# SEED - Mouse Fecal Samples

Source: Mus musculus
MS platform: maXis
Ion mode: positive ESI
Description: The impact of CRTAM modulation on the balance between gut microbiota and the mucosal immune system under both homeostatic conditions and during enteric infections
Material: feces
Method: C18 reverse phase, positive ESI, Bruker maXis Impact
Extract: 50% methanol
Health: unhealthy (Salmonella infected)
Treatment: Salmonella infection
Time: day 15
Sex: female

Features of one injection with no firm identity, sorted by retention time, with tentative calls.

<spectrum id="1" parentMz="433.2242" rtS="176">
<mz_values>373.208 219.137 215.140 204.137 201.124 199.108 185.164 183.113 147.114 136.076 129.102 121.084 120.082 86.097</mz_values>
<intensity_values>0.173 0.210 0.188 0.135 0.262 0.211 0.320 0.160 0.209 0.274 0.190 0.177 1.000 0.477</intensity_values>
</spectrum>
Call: Small ions: 136.076 C8H10NO+, 120.082 C8H10N+, 86.097 C5H12N+.

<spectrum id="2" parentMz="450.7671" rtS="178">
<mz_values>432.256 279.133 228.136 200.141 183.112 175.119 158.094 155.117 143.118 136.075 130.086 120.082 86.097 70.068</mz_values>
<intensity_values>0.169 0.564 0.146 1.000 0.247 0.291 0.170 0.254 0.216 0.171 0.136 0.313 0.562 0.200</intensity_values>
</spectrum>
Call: Small ions: 120.082 C8H10N+, 86.097 C5H12N+.

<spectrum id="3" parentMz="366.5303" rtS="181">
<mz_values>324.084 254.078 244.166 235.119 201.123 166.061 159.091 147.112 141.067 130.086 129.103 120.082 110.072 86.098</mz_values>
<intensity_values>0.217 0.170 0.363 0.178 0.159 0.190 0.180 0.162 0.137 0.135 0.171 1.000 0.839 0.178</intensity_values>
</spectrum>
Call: Small ions: 159.091 C10H11N2+, 129.103 C6H13N2O+, 120.082 C8H10N+, 86.098 C5H12N+.

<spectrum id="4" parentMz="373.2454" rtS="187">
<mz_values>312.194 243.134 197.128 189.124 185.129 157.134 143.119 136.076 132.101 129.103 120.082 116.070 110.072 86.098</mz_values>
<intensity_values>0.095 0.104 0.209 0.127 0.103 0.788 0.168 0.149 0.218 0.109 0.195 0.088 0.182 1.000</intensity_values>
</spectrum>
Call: Likely formula C17H32N4O5 ([M+H]+, ion C17H33N4O5+). Confidence 0.93.
Peaks: m/z 312.194 C15H26N3O4+ (loss of C2H7NO) | m/z 243.134 C11H19N2O4+ | m/z 197.128 C10H17N2O2+ | m/z 189.124 C8H17N2O3+ | m/z 185.129 C9H17N2O2+ | m/z 157.134 C8H17N2O+ | m/z 143.119 C7H15N2O+ | m/z 136.076 C8H10NO+ | m/z 129.103 C6H13N2O+ | m/z 120.082 C8H10N+ | m/z 110.072 C5H8N3+

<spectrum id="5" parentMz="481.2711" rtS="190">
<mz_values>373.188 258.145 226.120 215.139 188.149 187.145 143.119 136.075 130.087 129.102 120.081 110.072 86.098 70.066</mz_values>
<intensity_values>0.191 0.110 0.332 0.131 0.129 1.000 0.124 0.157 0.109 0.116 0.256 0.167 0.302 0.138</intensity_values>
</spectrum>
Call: Small ions: 120.081 C8H10N+, 110.072 C5H8N3+, 70.066 C4H8N+.

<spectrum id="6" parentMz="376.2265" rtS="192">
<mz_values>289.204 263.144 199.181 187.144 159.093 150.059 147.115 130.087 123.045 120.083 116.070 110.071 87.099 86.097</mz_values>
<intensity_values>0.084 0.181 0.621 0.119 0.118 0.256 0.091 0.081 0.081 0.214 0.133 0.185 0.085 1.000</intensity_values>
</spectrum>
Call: Tentatively Leu-Ile-Met, CCC(C)C(NC(=O)C(N)CC(C)C)C(=O)NC(CCSC)C(=O)O or a related isomer (C17H33N3O4S, [M+H]+). Confidence 0.51.
Peaks: m/z 263.144 C11H23N2O3S+ | m/z 199.181 C11H23N2O+ | m/z 187.144 C9H19N2O2+ | m/z 159.093 C10H11N2+ | m/z 150.059 C5H12NO2S+ | m/z 130.087 C6H12NO2+ | m/z 123.045 C7H7O2+ | m/z 116.070 C5H10NO2+ | m/z 110.071 C5H8N3+ | m/z 86.097 C5H12N+

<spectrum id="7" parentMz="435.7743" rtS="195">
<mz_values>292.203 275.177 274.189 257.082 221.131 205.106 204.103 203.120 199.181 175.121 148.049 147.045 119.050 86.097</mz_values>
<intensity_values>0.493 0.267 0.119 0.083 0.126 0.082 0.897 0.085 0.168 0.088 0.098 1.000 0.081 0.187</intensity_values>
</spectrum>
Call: Small ions: 86.097 C5H12N+.

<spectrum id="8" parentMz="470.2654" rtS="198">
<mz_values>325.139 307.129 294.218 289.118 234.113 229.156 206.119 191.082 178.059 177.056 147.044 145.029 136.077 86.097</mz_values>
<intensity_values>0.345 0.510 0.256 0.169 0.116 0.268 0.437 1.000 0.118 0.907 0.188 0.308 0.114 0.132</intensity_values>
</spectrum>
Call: Likely formula C26H35N3O5 ([M+H]+, ion C26H36N3O5+). Confidence 0.89.
Candidates for C26H35N3O5 [M+H]+, with the chance of each: COc1cc(C=CC(=O)NCCCCNCCCNC(=O)CCc2ccc(O)cc2)ccc1O (in silico): 0.07 | COc1cc(C=CC(=O)NCCCNCCCCNC(=O)CCc2ccc(O)cc2)ccc1O (in silico): 0.06 | COc1cc(C=CC(=O)N(CCCCNCCCN)C(=O)CCc2ccc(O)cc2)ccc1O (in silico): 0.05 | none of these: 0.82
Peaks: m/z 307.129 C15H19N2O5+ | m/z 294.218 C16H28N3O2+ | m/z 289.118 C15H17N2O4+ | m/z 234.113 C13H16NO3+ | m/z 229.156 C11H21N2O3+ | m/z 206.119 C12H16NO2+ | m/z 191.082 C10H11N2O2+ | m/z 177.056 C10H9O3+ | m/z 147.044 C9H7O2+ | m/z 145.029 C9H5O2+ | m/z 136.077 C8H10NO+ | m/z 86.097 C5H12N+

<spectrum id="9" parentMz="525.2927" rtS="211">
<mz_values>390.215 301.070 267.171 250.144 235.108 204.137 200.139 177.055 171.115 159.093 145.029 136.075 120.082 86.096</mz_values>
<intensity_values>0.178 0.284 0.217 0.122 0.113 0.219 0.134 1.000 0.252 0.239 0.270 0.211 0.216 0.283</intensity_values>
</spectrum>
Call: Small ions: 159.093 C10H11N2+, 120.082 C8H10N+, 86.096 C5H12N+.

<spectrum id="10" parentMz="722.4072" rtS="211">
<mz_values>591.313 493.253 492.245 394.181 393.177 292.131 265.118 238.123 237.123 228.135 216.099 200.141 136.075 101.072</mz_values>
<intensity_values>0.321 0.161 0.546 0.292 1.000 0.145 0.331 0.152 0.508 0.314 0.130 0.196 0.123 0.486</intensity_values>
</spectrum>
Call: Small ions: 101.072 C4H9N2O+.

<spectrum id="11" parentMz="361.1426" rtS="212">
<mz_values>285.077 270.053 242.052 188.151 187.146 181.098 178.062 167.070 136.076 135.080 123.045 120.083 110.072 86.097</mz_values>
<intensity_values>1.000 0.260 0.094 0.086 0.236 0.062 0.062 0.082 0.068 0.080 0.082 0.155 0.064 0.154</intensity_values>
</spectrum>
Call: Small ions: 136.076 C8H10NO+, 123.045 C7H7O2+, 86.097 C5H12N+.

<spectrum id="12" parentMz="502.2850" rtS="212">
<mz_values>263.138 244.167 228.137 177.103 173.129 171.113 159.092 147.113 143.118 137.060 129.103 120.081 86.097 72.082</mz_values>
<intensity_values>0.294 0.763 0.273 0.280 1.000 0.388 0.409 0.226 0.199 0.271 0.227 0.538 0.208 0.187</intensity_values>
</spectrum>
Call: Ion formula C25H44NO7S+; adduct and structure open. This scan alone may not settle the call.

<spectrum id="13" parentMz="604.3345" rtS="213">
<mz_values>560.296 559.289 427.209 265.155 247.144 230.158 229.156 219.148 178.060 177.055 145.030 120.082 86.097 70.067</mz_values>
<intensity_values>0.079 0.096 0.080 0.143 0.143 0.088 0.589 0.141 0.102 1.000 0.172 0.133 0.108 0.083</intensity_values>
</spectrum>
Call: Best ion formula, uncertain: C30H46N5O8+. Confidence 0.53.
Peaks: m/z 560.296 C29H42N3O8+ (loss of CH4N2) | m/z 427.209 C20H31N2O8+ | m/z 265.155 C14H21N2O3+ | m/z 229.156 C11H21N2O3+ | m/z 177.055 C10H9O3+ | m/z 145.030 C9H5O2+ | m/z 86.097 C5H12N+

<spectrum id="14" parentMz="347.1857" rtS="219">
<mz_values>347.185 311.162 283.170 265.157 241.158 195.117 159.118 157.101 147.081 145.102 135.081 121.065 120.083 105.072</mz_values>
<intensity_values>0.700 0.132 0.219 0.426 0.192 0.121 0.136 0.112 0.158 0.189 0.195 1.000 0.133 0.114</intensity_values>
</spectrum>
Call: Precursor loses CH2O2 + H2O to 283.170. Small ions: 159.118 C12H15+, 157.101 C12H13+, 145.102 C11H13+.

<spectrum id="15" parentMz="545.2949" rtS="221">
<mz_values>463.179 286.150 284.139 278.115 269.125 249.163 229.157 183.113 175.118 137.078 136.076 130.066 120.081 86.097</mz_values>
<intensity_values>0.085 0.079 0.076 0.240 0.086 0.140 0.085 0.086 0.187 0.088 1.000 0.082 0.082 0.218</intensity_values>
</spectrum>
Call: Small ions: 136.076 C8H10NO+, 130.066 C9H8N+, 120.081 C8H10N+, 86.097 C5H12N+.

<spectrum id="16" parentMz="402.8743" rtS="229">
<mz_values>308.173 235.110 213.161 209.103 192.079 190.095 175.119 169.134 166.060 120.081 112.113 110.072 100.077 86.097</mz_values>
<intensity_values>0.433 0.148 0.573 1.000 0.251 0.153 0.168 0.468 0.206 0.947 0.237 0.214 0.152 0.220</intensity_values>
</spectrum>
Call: Small ions: 120.081 C8H10N+, 112.113 C7H14N+, 110.072 C5H8N3+, 100.077 C5H10NO+, 86.097 C5H12N+.

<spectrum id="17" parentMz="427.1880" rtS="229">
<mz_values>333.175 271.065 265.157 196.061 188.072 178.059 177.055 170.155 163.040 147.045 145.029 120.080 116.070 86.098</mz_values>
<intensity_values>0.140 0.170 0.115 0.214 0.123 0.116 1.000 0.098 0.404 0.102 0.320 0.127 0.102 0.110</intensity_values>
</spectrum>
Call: Likely formula C23H26N2O6 ([M+H]+, ion C23H27N2O6+). Confidence 0.80.
Candidates for C23H26N2O6 [M+H]+, with the chance of each: COc1cc(C=CC(=O)NCCCNC(=O)C=Cc2ccc(O)c(OC)c2)ccc1O: 0.07 | COc1cc(C=CC(=O)NCCCCNC(=O)C=Cc2ccc(O)c(O)c2)ccc1O (in silico): 0.04 | COc1ccc(C=CC(=O)NCCCNC(=O)C=Cc2ccc(OC)c(O)c2)cc1O: 0.03 | none of these: 0.86
Peaks: m/z 333.175 C22H23NO2+• | m/z 265.157 C14H21N2O3+ | m/z 196.061 C9H10NO4+ | m/z 188.072 C11H10NO2+ | m/z 177.055 C10H9O3+ | m/z 170.155 C10H20NO+ | m/z 163.040 C9H7O3+ | m/z 147.045 C9H7O2+ | m/z 145.029 C9H5O2+ | m/z 86.098 C5H12N+

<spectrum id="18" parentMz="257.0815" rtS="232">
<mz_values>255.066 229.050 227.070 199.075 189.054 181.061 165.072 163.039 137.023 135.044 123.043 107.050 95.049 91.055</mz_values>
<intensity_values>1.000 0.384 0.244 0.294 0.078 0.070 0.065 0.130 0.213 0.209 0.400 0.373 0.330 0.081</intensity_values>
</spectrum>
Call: [M+H]+ of C15H12O4, probably Dihydrodaidzein, O=C1c2ccc(O)cc2OCC1c1ccc(O)cc1. Confidence 0.75.
Candidates for C15H12O4 [M+H]+, with the chance of each: Dihydrodaidzein, O=C1c2ccc(O)cc2OCC1c1ccc(O)cc1: 0.75 | isoliquiritigenin, O=C(C=Cc1ccc(O)cc1)c1ccc(O)cc1O: 0.04 | 5-hydroxy-3-(4-hydroxyphenyl)-2,3-dihydrochromen-4-one, O=C1c2c(O)cccc2OCC1c1ccc(O)cc1: 0.03 | none of these: 0.18
Peaks: m/z 229.050 C13H9O4+ (loss of C2H4) | m/z 227.070 C14H11O3+ (loss of CH2O) | m/z 163.039 C9H7O3+ from *C1COc2cc(O)ccc2C1=O | m/z 137.023 C7H5O3+ | m/z 135.044 C8H7O2+ | m/z 107.050 C7H7O+ | m/z 95.049 C6H7O+ from *c1ccc(O)cc1 | m/z 91.055 C7H7+ benzyl/tropylium

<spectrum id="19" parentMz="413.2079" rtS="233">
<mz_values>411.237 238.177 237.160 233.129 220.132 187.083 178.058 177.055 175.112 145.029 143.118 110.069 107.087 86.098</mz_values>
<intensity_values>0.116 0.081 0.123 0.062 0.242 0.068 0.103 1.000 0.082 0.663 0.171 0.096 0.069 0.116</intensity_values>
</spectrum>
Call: Likely formula C23H28N2O5 ([M+H]+, ion C23H29N2O5+). Confidence 0.88.
Candidates for C23H28N2O5 [M+H]+, with the chance of each: COc1cc(C=CC(=O)NCCCCNC(=O)CCc2ccc(O)cc2)ccc1O (in silico): 0.11 | none of these: 0.89
Peaks: m/z 237.160 C13H21N2O2+ | m/z 233.129 C13H17N2O2+ | m/z 177.055 C10H9O3+ | m/z 175.112 C12H15O+ | m/z 145.029 C9H5O2+ | m/z 143.118 C7H15N2O+ | m/z 107.087 C8H11+

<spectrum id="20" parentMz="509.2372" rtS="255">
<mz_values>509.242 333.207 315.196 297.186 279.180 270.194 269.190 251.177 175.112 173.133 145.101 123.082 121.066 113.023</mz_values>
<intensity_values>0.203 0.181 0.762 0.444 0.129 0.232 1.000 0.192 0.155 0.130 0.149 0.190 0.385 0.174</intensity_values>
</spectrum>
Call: Likely formula C26H36O10 ([M+H]+, ion C26H37O10+). Confidence 0.81.
Peaks: m/z 509.242 C26H37O10+ precursor | m/z 333.207 C20H29O4+ | m/z 315.196 C20H27O3+ | m/z 297.186 C20H25O2+ | m/z 269.190 C19H25O+ | m/z 175.112 C12H15O+ | m/z 173.133 C13H17+ | m/z 145.101 C11H13+ | m/z 123.082 C8H11O+ | m/z 121.066 C8H9O+

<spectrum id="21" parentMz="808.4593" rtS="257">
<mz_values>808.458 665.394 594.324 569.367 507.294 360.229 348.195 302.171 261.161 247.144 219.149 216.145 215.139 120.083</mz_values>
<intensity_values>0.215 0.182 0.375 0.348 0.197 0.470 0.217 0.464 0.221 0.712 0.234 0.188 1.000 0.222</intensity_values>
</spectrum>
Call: No annotation.

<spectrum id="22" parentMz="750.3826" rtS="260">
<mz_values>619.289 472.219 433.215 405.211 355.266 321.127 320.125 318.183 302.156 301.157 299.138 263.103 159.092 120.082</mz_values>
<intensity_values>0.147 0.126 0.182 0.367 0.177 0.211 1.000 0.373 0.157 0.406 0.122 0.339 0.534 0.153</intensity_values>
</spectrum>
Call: Likely formula C38H51N7O9 ([M+H]+, ion C38H52N7O9+). Likely class: Polypeptides. Confidence 0.86.
Peaks: m/z 619.289 C32H39N6O7+ | m/z 433.215 C26H29N2O4+ | m/z 405.211 C15H29N6O7+ | m/z 320.125 C15H18N3O5+ | m/z 318.183 C17H24N3O3+ | m/z 301.157 C17H21N2O3+ | m/z 263.103 C13H15N2O4+ | m/z 159.092 C10H11N2+ | m/z 120.082 C8H10N+

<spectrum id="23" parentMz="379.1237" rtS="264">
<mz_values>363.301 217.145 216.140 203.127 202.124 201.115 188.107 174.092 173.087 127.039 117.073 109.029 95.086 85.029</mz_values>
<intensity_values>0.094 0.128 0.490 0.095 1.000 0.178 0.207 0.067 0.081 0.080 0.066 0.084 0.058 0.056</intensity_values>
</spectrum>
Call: Small ions: 109.029 C6H5O2+, 95.086 C7H11+, 85.029 C4H5O2+.

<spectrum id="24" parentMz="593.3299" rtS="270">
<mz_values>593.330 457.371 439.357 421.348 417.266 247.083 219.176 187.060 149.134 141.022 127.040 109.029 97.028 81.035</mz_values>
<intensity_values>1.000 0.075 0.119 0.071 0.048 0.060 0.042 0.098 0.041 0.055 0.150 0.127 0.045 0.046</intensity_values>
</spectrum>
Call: Small ions: 149.134 C11H17+, 127.040 C6H7O3+, 109.029 C6H5O2+.

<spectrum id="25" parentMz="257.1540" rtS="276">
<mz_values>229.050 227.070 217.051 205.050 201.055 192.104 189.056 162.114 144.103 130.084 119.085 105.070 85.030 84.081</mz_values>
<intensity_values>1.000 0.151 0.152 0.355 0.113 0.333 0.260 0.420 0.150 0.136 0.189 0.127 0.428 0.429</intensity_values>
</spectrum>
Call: Small ions: 105.070 C8H9+, 85.030 C4H5O2+, 84.081 C5H10N+.

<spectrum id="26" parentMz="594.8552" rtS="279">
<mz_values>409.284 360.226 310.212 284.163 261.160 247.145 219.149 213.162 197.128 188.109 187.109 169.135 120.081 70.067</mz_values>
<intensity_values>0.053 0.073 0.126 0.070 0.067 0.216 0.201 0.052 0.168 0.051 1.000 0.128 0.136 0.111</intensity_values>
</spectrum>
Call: Small ions: 169.135 C9H17N2O+, 120.081 C8H10N+.

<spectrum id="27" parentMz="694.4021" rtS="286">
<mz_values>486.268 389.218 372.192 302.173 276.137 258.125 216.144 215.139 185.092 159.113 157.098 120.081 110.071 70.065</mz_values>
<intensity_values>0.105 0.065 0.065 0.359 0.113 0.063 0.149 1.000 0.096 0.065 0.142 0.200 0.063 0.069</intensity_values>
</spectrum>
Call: Small ions: 120.081 C8H10N+, 110.071 C5H8N3+, 70.065 C4H8N+.

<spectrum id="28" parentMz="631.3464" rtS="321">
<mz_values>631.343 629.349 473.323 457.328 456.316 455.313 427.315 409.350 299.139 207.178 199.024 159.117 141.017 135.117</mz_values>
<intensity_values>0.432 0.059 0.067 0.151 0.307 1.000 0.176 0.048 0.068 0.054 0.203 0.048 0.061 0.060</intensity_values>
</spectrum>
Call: Likely formula C33H52O10 ([M+Na]+, ion C33H52NaO10+). Likely class: Steroids and steroid derivatives. This ion alone may not settle the call. Confidence 0.73.
Peaks: m/z 631.343 C33H52NaO10+ precursor | m/z 473.323 C27H46NaO5+ | m/z 457.328 C27H46NaO4+ | m/z 455.313 C27H44NaO4+ | m/z 409.350 C29H45O+ | m/z 199.024 C8H7O6+ | m/z 159.117 C12H15+ | m/z 141.017 C4H6NaO4+ | m/z 135.117 C10H15+

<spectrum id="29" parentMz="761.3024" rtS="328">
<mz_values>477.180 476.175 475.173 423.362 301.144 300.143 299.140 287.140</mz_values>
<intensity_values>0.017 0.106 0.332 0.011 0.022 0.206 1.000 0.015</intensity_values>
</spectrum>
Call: Tentatively Bilirubin glucuronide, C=CC1=C(C)C(=Cc2[nH]c(Cc3[nH]c(C=C4NC(=O)C(C)=C4C=C)c(C)c3CCC(=O)O)c(CCC(=O)OC3OC(C(=O)O)C(O)C(O)C3O)c2C)NC1=O or a related isomer (C39H44N4O12, [M+H]+). Likely class: Tetrapyrroles and derivatives. Confidence 0.53.
Candidates for C39H44N4O12 [M+H]+, with the chance of each: Bilirubin glucuronide, C=CC1=C(C)C(=Cc2[nH]c(Cc3[nH]c(C=C4NC(=O)C(C)=C4C=C)c(C)c3CCC(=O)O)c(CCC(=O)OC3OC(C(=O)O)C(O)C(O)C3O)c2C)NC1=O: 0.23 | mono(glucosyluronic acid)bilirubin, C=CC1=C(C)C(=Cc2[nH]c(Cc3[nH]c(C=C4NC(=O)C(C)=C4C=C)c(C)c3CCC(=O)OC3OC(C(=O)O)C(O)C(O)C3O)c(CCC(=O)O)c2C)NC1=O: 0.21 | C=CC1=C(C)C(=Cc2[nH]c(Cc3[nH]c(C=C4NC(=O)C(C)=C4C=C)c(C)c3CCC(=O)O)c(CCC(=O)OC3C(O)C(O)OC(C(=O)O)C3O)c2C)NC1=O: 0.03 | C=CC1=C(C)C(=Cc2[nH]c(Cc3[nH]c(C=C4NC(=O)C(C)=C4C=C)c(C)c3CCC(=O)O)c(CCC(=O)OC3C(O)OC(C(=O)O)C(O)C3O)c2C)NC1=O: 0.03 | none of these: 0.50
Peaks: m/z 475.173 C23H27N2O9+ | m/z 299.140 C17H19N2O3+
